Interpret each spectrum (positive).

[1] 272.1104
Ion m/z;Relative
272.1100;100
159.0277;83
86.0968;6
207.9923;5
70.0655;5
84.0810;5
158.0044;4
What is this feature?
Best ion formula, uncertain: C10H19NNaO6+. Another ion of the same compound would help confirm this. Eluted at 0.6 min.

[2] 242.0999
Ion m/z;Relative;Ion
242.0996;100;C9H17NNaO5+ precursor
83.0604;11;
224.0888;11;C9H15NNaO4+
112.0366;9;C3H7NNaO2+
153.0522;8;C6H10NaO3+
86.0969;5;C5H12N+
84.0446;3;C4H6NO+
84.0810;2;C5H10N+
155.1187;2;
128.0311;2;C3H7NNaO3+
79.0753;1;
Which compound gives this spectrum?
Likely pantothenic acid, CC(C)(CO)C(O)C(=O)NCCC(=O)O (C9H17NO5, [M+Na]+). Class: Organooxygen compounds. Eluted at 0.6 min.
Ranked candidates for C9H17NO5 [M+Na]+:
  pantothenic acid, CC(C)(CO)C(O)C(=O)NCCC(=O)O: 0.87
  none of these: 0.13

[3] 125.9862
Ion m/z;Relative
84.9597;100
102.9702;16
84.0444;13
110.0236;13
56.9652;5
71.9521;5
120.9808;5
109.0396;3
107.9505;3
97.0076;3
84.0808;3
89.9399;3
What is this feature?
Likely calcium adduct ion: CaC3H4NO2+. Eluted at 0.6 min.

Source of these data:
Organism: Rattus
Acquired on: Q Exactive
Preparation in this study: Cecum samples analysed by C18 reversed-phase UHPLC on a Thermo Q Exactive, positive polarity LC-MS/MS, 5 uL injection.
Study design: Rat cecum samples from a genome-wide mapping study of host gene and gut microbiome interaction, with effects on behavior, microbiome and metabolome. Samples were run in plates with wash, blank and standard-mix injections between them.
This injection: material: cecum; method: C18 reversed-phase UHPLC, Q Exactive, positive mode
Project: SEED - Rat Cecum
Tags: SEED, CMI, rat, cecum
